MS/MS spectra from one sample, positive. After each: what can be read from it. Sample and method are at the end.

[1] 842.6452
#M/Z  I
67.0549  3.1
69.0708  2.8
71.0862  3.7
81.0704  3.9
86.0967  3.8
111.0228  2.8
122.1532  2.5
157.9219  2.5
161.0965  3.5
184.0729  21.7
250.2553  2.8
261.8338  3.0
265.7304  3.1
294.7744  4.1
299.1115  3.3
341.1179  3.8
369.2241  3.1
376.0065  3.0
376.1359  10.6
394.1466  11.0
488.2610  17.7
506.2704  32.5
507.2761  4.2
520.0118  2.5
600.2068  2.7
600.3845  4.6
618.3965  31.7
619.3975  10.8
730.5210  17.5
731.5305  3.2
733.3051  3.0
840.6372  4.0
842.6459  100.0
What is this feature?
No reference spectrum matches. No formula scored well. Fragments with one fitting formula: 86.0967 C5H12N+, 81.0704 C6H9+, 71.0862 C5H11+, 67.0549 C5H7+. RT 4.0 min.

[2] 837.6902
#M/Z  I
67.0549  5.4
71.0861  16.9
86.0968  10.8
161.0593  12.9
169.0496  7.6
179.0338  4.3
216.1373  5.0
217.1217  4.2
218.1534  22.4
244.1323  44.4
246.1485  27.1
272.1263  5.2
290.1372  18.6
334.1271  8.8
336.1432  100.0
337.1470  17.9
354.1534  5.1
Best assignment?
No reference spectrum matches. No formula scored well. Fragments with one fitting formula: 86.0968 C5H12N+, 71.0861 C5H11+, 67.0549 C5H7+. RT 4.0 min.

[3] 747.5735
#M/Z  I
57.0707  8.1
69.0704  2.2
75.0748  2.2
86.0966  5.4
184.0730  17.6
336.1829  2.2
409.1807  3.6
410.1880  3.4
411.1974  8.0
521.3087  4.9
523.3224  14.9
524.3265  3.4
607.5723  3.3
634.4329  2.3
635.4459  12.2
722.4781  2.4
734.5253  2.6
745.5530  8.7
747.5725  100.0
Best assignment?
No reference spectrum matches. No formula scored well. Fragments with one fitting formula: 86.0966 C5H12N+, 69.0704 C5H9+. RT 3.8 min.

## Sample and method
MS platform: Q Exactive Plus
Study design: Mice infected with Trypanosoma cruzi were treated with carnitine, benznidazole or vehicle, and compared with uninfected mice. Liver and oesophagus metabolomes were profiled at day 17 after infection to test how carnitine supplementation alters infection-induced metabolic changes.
Run details: method: C8 column, positive mode, Q Exactive Plus; run type: pooled QC
Data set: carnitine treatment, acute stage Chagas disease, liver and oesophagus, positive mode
